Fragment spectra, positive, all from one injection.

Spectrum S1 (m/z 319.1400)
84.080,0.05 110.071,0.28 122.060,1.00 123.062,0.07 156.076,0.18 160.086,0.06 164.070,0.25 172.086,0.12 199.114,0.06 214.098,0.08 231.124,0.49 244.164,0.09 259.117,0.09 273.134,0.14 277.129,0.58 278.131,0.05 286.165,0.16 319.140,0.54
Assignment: Likely formula C15H18N4O4 ([M+H]+, ion C15H19N4O4+). Likely class: Carboxylic acids and derivatives. Estimated probability 0.90. Retention 66 s.
Ranked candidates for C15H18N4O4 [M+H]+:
- CC(=O)c1cccn1CCC(=O)NC(Cc1cnc[nH]1)C(=O)O (in silico) 17%
- other 83%
Fragment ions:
- 84.080: C5H10N+
- 110.071: C5H8N3+
- 122.060: C7H8NO+
- 156.076: C6H10N3O2+
- 160.086: C9H10N3+
- 164.070: C9H10NO2+
- 172.086: C10H10N3+
- 231.124: C12H15N4O+
- 259.117: C13H15N4O2+
- 273.134: C14H17N4O2+
- 319.140: C15H19N4O4+ (precursor)

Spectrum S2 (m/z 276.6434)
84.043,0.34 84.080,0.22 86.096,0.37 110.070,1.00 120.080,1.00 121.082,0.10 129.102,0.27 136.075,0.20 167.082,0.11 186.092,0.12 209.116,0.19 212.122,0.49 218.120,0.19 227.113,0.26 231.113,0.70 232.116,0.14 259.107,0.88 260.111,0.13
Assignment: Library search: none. No formula scored well. Retention 70 s.

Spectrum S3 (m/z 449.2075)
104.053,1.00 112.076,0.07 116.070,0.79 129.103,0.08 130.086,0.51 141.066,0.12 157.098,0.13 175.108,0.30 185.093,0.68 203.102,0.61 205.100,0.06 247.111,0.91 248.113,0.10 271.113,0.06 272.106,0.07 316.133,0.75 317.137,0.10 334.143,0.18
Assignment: [M+H]+ of C18H32N4O7S; probably CSCCC(NC(=O)C(NC(=O)C(N)C(C)O)C(C)O)C(=O)N1CCCC1C(=O)O or a near isomer. Estimated probability 0.78. Retention 71 s.
Ranked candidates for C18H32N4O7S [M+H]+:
- CSCCC(NC(=O)C(NC(=O)C(N)C(C)O)C(C)O)C(=O)N1CCCC1C(=O)O 78%
- other 22%
Fragment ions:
- 104.053: C4H10NS+
- 112.076: C6H10NO+
- 116.070: C5H10NO2+
- 129.103: C6H13N2O+
- 130.086: C6H12NO2+
- 175.108: C7H15N2O3+
- 185.093: C11H11N3+•
- 203.102: C8H15N2O4+
- 247.111: C10H19N2O3S+

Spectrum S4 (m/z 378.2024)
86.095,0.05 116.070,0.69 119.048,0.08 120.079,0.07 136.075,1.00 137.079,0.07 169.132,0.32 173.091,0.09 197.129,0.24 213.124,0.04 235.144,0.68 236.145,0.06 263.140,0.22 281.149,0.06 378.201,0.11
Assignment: Tentatively Tyr-Val-Pro, CC(C)C(NC(=O)C(N)Cc1ccc(O)cc1)C(=O)N1CCCC1C(=O)O or a related isomer (C19H27N3O5, [M+H]+). Estimated probability 0.69. Retention 66 s.
Ranked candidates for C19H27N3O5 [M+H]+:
- Tyr-Val-Pro, CC(C)C(NC(=O)C(N)Cc1ccc(O)cc1)C(=O)N1CCCC1C(=O)O 69%
- Val-Tyr-Pro, CC(C)C(N)C(=O)NC(Cc1ccc(O)cc1)C(=O)N1CCCC1C(=O)O 12%
- other 19%
Fragment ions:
- 86.095: C5H12N+
- 116.070: C5H10NO2+
- 119.048: C8H7O+
- 136.075: C8H10NO+
- 169.132: C9H17N2O+
- 173.091: C7H13N2O3+
- 235.144: C13H19N2O2+
- 263.140: C17H17N3+•
- 281.149: C14H21N2O4+
- 378.201: C19H28N3O5+ (precursor)

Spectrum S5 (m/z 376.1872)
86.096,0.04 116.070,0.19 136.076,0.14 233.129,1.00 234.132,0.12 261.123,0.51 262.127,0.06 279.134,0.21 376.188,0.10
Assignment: [M+H]+ of C19H25N3O5; probably Pro-Tyr-Pro, O=C(NC(Cc1ccc(O)cc1)C(=O)N1CCCC1C(=O)O)C1CCCN1 or a near isomer. Estimated probability 0.74. Retention 57 s.
Ranked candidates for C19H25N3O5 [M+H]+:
- Pro-Tyr-Pro, O=C(NC(Cc1ccc(O)cc1)C(=O)N1CCCC1C(=O)O)C1CCCN1 74%
- other 26%
Fragment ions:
- 86.096: C5H12N+
- 116.070: C5H10NO2+
- 136.076: C8H10NO+
- 233.129: C13H17N2O2+
- 261.123: C14H17N2O3+
- 279.134: C14H19N2O4+
- 376.188: C19H26N3O5+ (precursor)

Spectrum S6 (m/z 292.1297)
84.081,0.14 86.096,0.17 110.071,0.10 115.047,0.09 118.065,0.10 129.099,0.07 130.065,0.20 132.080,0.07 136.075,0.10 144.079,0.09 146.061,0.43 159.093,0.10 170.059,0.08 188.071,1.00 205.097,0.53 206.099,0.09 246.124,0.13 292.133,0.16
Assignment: [M+H]+ of C14H17N3O4; probably NC(CO)C(=O)NC(Cc1c[nH]c2ccccc12)C(=O)O or a near isomer. Estimated probability 0.72. Retention 61 s.
Ranked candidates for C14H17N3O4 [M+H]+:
- NC(CO)C(=O)NC(Cc1c[nH]c2ccccc12)C(=O)O 72%
- NC(COC(=O)C(N)Cc1c[nH]c2ccccc12)C(=O)O 4%
- other 24%
Fragment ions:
- 84.081: C5H10N+
- 86.096: C5H12N+
- 110.071: C5H8N3+
- 118.065: C8H8N+
- 130.065: C9H8N+
- 132.080: C9H10N+
- 136.075: C8H10NO+
- 144.079: C10H10N+
- 170.059: C11H8NO+
- 188.071: C11H10NO2+
- 205.097: C11H13N2O2+
- 246.124: C13H16N3O2+

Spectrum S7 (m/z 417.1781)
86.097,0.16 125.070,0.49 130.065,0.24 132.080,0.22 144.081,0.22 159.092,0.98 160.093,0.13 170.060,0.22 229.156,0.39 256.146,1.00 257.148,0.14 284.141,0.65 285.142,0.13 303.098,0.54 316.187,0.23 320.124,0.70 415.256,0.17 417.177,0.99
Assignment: [M+H]+ of C20H24N4O6; probably O=C(O)CC(NC(=O)C(Cc1c[nH]c2ccccc12)NC(=O)C1CCCN1)C(=O)O or a near isomer. Estimated probability 0.77. Retention 71 s.
Ranked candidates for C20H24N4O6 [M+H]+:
- O=C(O)CC(NC(=O)C(Cc1c[nH]c2ccccc12)NC(=O)C1CCCN1)C(=O)O 77%
- other 23%
Fragment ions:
- 86.097: C5H12N+
- 125.070: C6H9N2O+
- 130.065: C9H8N+
- 132.080: C9H10N+
- 144.081: C10H10N+
- 159.092: C10H11N2+
- 256.146: C17H20O2+•
- 284.141: C18H20O3+•
- 316.187: C17H24N4O2+•
- 417.177: C20H25N4O6+ (precursor)

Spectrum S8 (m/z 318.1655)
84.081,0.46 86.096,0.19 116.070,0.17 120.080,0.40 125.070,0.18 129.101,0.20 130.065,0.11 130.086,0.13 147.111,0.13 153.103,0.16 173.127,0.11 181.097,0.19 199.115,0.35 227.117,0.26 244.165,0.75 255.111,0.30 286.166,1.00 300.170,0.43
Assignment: Best ion formula, uncertain: C13H24N3O6+. Possibly formed in the source. Retention 70 s.

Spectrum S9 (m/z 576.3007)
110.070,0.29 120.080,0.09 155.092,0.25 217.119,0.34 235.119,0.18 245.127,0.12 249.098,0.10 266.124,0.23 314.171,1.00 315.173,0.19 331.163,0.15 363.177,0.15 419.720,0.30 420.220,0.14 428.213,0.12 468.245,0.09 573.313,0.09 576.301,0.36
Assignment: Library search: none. No formula scored well. Retention 80 s.

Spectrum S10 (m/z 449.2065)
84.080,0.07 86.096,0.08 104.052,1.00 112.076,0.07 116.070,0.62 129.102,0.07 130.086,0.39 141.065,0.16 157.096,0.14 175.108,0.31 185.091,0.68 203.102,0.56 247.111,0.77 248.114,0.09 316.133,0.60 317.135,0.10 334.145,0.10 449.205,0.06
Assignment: [M+H]+ of C18H32N4O7S; probably CSCCC(NC(=O)C(NC(=O)C(N)C(C)O)C(C)O)C(=O)N1CCCC1C(=O)O or a near isomer. Likely class: Carboxylic acids and derivatives. Estimated probability 0.78. Retention 72 s.
Ranked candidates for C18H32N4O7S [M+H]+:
- CSCCC(NC(=O)C(NC(=O)C(N)C(C)O)C(C)O)C(=O)N1CCCC1C(=O)O 78%
- other 22%
Fragment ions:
- 84.080: C5H10N+
- 86.096: C5H12N+
- 104.052: C4H10NS+
- 112.076: C6H10NO+
- 116.070: C5H10NO2+
- 129.102: C6H13N2O+
- 130.086: C6H12NO2+
- 141.065: C6H9N2O2+
- 157.096: C7H13N2O2+
- 175.108: C10H13N3+•
- 185.091: C8H13N2O3+
- 203.102: C8H15N2O4+
- 247.111: C10H19N2O3S+
- 449.205: C18H33N4O7S+ (precursor)

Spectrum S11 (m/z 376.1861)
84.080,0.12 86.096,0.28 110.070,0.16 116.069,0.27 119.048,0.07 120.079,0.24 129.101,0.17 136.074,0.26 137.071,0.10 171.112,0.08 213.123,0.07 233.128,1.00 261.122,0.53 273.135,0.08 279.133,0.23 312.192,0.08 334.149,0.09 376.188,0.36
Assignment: Best ion formula, uncertain: C19H26N3O5+. Estimated probability 0.60. Retention 58 s.
Ranked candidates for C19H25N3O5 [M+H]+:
- Tyr-Pro-Pro, NC(Cc1ccc(O)cc1)C(=O)N1CCCC1C(=O)N1CCCC1C(=O)O 20%
- Pro-Tyr-Pro, O=C(NC(Cc1ccc(O)cc1)C(=O)N1CCCC1C(=O)O)C1CCCN1 14%
- other 66%
Fragment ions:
- 84.080: C5H10N+
- 86.096: C5H12N+
- 110.070: C5H8N3+
- 116.069: C5H10NO2+
- 119.048: C8H7O+
- 129.101: C6H13N2O+
- 136.074: C8H10NO+
- 137.071: C7H9N2O+
- 171.112: C8H15N2O2+
- 213.123: C10H17N2O3+
- 233.128: C13H17N2O2+
- 261.122: C14H17N2O3+
- 279.133: C14H19N2O4+
- 376.188: C19H26N3O5+ (precursor)

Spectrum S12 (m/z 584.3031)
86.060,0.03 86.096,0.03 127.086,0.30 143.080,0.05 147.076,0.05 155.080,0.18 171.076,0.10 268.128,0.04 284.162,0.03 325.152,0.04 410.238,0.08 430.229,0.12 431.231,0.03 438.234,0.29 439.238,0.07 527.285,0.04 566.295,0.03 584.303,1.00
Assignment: Likely formula C25H41N7O9 ([M+H]+, ion C25H42N7O9+). Estimated probability 0.80. Retention 68 s.
Fragment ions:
- 86.060: C4H8NO+
- 86.096: C5H12N+
- 127.086: C6H11N2O+
- 143.080: C6H11N2O2+
- 147.076: C5H11N2O3+
- 155.080: C7H11N2O2+
- 171.076: C7H11N2O3+
- 325.152: C16H23NO6+•
- 438.234: C20H32N5O6+
- 584.303: C25H42N7O9+ (precursor)

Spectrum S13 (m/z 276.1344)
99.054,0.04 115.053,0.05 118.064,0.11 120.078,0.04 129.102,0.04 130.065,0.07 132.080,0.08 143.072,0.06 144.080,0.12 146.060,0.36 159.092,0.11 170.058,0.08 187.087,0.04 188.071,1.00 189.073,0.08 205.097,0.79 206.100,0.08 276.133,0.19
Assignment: [M+H]+ of C14H17N3O3; probably Alanyl-tryptophan, CC(N)C(=O)NC(Cc1c[nH]c2ccccc12)C(=O)O or a near isomer. Likely class: Carboxylic acids and derivatives. Estimated probability 0.72. Retention 65 s.
Ranked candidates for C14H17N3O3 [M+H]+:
- Alanyl-tryptophan, CC(N)C(=O)NC(Cc1c[nH]c2ccccc12)C(=O)O 72%
- other 28%
Fragment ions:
- 99.054: C4H7N2O+
- 115.053: C9H7+
- 118.064: C8H8N+
- 129.102: C6H13N2O+
- 130.065: C9H8N+
- 132.080: C9H10N+
- 144.080: C10H10N+
- 146.060: C9H8NO+
- 159.092: C10H11N2+
- 170.058: C11H8NO+
- 187.087: C11H11N2O+
- 188.071: C11H10NO2+
- 205.097: C11H13N2O2+
- 276.133: C14H18N3O3+ (precursor)

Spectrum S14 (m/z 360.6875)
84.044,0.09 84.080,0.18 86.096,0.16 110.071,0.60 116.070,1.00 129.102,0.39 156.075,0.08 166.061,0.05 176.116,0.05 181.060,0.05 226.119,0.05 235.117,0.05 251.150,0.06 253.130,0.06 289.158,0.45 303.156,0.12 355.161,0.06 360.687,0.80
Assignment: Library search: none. No formula scored well. Fragments with one fitting formula: 116.070 C5H10NO2+, 86.096 C5H12N+, 84.080 C5H10N+, 84.044 C4H6NO+. Possible markers: 86.096 (leucine or isoleucine immonium), 84.080 (lysine or pipecolate immonium). Retention 66 s.

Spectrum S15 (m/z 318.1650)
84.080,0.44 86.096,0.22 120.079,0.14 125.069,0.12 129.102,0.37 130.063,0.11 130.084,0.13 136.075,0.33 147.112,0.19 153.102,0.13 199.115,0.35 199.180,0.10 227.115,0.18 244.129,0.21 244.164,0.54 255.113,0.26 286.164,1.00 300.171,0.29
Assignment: Best ion formula, uncertain: C13H24N3O6+. Possibly formed in the source. Estimated probability 0.66. Retention 69 s.
Fragment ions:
- 84.080: C5H10N+
- 86.096: C5H12N+
- 125.069: C6H9N2O+
- 129.102: C6H13N2O+
- 130.063: C9H8N+
- 130.084: C6H12NO2+
- 136.075: C8H10NO+
- 147.112: C6H15N2O2+
- 153.102: C8H13N2O+
- 199.180: C11H23N2O+
- 227.115: C11H17NO4+•
- 244.164: C11H22N3O3+

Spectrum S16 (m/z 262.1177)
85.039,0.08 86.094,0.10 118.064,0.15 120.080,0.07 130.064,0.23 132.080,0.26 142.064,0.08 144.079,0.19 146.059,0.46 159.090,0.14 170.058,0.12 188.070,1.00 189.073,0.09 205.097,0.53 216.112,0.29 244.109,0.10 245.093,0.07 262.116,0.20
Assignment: Tentatively Glycyl-tryptophan, NCC(=O)NC(Cc1c[nH]c2ccccc12)C(=O)O or a related isomer (C13H15N3O3, [M+H]+). Estimated probability 0.65. Retention 64 s.
Ranked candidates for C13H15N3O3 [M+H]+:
- Glycyl-tryptophan, NCC(=O)NC(Cc1c[nH]c2ccccc12)C(=O)O 65%
- other 35%
Fragment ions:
- 85.039: C3H5N2O+
- 118.064: C8H8N+
- 130.064: C9H8N+
- 132.080: C9H10N+
- 142.064: C10H8N+
- 144.079: C10H10N+
- 146.059: C9H8NO+
- 159.090: C10H11N2+
- 170.058: C11H8NO+
- 188.070: C11H10NO2+
- 205.097: C11H13N2O2+
- 216.112: C12H14N3O+
- 262.116: C13H16N3O3+ (precursor)

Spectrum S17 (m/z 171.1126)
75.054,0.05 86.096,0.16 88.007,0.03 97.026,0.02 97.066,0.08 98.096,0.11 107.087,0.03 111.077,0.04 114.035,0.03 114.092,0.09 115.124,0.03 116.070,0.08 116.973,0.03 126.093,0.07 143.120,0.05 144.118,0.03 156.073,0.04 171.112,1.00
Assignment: Likely formula C8H14N2O2 ([M+H]+, ion C8H15N2O2+). Retention 56 s.

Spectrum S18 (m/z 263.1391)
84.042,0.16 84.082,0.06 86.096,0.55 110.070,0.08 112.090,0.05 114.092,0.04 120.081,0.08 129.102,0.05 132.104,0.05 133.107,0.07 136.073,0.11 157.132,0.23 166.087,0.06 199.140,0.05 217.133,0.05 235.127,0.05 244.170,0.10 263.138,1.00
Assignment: Best ion formula, uncertain: C14H19N2O3+. Retention 57 s.

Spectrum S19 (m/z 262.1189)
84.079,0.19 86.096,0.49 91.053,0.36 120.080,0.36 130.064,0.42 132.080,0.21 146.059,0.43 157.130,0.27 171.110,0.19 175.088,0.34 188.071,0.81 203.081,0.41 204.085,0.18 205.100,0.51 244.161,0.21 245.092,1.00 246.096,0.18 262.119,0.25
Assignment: Likely formula C13H15N3O3 ([M+H]+, ion C13H16N3O3+). Estimated probability 0.75. Retention 65 s.
Ranked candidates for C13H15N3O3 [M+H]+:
- Glycyl-tryptophan, NCC(=O)NC(Cc1c[nH]c2ccccc12)C(=O)O 25%
- Trp-gly, NC(Cc1c[nH]c2ccccc12)C(=O)NCC(=O)O 6%
- other 69%
Fragment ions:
- 84.079: C5H10N+
- 86.096: C5H12N+
- 91.053: C7H7+
- 130.064: C9H8N+
- 132.080: C9H10N+
- 146.059: C9H8NO+
- 188.071: C11H10NO2+
- 203.081: C11H11N2O2+
- 245.092: C13H13N2O3+
- 262.119: C13H16N3O3+ (precursor)

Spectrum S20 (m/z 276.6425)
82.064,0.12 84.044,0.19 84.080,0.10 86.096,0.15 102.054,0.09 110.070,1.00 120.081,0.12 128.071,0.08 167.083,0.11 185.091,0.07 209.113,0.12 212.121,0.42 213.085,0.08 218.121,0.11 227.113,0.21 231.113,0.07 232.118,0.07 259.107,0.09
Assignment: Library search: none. No formula scored well. Retention 69 s.

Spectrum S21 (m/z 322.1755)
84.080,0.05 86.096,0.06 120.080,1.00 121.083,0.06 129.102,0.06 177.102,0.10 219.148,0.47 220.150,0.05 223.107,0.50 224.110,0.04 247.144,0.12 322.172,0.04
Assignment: [M+H]+ of C16H23N3O4; probably Val-Phe-Gly, CC(C)C(N)C(=O)NC(Cc1ccccc1)C(=O)NCC(=O)O or a near isomer. Estimated probability 0.77. Retention 59 s.
Ranked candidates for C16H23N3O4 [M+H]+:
- Val-Phe-Gly, CC(C)C(N)C(=O)NC(Cc1ccccc1)C(=O)NCC(=O)O 77%
- other 23%
Fragment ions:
- 84.080: C5H10N+
- 86.096: C5H12N+
- 129.102: C6H13N2O+
- 177.102: C10H13N2O+
- 219.148: C13H19N2O+
- 223.107: C11H15N2O3+
- 247.144: C14H19N2O2+
- 322.172: C16H24N3O4+ (precursor)

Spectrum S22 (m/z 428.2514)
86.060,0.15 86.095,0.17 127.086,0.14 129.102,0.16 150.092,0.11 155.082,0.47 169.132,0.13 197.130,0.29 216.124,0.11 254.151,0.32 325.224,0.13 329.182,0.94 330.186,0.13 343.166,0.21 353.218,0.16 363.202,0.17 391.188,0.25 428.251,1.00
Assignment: [M+H]+ of C19H33N5O6; probably CC(C)C(N)C(=O)N1CCCC1C(=O)NCC(=O)NC(C(=O)NCC(=O)O)C(C)C or a near isomer. Estimated probability 0.71. Retention 79 s.
Ranked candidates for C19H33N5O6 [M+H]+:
- CC(C)C(N)C(=O)N1CCCC1C(=O)NCC(=O)NC(C(=O)NCC(=O)O)C(C)C 71%
- other 29%
Fragment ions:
- 86.060: C4H8NO+
- 86.095: C5H12N+
- 127.086: C6H11N2O+
- 129.102: C6H13N2O+
- 155.082: C7H11N2O2+
- 169.132: C9H17N2O+
- 197.130: C15H17+
- 254.151: C17H20NO+
- 353.218: C17H29N4O4+
- 363.202: C18H27N4O4+
- 428.251: C19H34N5O6+ (precursor)

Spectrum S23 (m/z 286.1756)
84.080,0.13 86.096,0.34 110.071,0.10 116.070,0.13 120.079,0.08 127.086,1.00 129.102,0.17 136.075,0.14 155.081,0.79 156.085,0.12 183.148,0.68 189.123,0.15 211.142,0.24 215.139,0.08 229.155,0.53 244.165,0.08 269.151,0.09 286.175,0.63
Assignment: Likely formula C13H23N3O4 ([M+H]+, ion C13H24N3O4+). A better scan would help confirm this. Estimated probability 0.91. Retention 58 s.
Fragment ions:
- 84.080: C5H10N+
- 86.096: C5H12N+
- 110.071: C5H8N3+
- 116.070: C5H10NO2+
- 127.086: C6H11N2O+
- 129.102: C6H13N2O+
- 136.075: C8H10NO+
- 155.081: C7H11N2O2+
- 183.148: C10H19N2O+
- 189.123: C8H17N2O3+
- 211.142: C11H19N2O2+
- 229.155: C11H21N2O3+
- 244.165: C11H22N3O3+
- 286.175: C13H24N3O4+ (precursor)

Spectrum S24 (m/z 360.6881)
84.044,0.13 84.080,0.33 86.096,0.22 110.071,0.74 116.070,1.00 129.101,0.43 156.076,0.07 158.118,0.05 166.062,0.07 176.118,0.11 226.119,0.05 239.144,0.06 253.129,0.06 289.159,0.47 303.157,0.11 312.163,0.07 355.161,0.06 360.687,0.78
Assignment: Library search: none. No formula scored well. Fragments with one fitting formula: 158.118 C8H16NO2+, 116.070 C5H10NO2+, 86.096 C5H12N+, 84.080 C5H10N+, 84.044 C4H6NO+. Possible markers: 86.096 (leucine or isoleucine immonium), 84.080 (lysine or pipecolate immonium). Retention 65 s.

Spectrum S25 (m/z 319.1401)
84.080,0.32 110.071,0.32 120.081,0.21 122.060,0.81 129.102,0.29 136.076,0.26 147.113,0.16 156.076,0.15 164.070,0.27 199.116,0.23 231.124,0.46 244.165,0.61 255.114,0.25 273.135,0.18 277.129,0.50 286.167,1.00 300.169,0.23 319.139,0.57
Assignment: Likely formula C15H18N4O4 ([M+H]+, ion C15H19N4O4+). A better scan would help confirm this. Estimated probability 0.73. Retention 67 s.
Fragment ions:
- 84.080: C5H10N+
- 110.071: C5H8N3+
- 122.060: C7H8NO+
- 129.102: C6H13N2O+
- 136.076: C8H10NO+
- 156.076: C6H10N3O2+
- 164.070: C9H10NO2+
- 319.139: C15H19N4O4+ (precursor)

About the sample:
Source given for the study: Homo sapiens
MS platform: maXis
Preparation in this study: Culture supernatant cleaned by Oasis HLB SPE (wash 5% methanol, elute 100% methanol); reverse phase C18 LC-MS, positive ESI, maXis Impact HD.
Medium: reinforced clostridial medium
Strain: Streptococcus sp. AS20
Extract: SPE, 100% methanol elution
Material: culture supernatant
Setting: aerobic
Method: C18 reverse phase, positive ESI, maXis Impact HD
Dataset: HMP cultures full set
Accession: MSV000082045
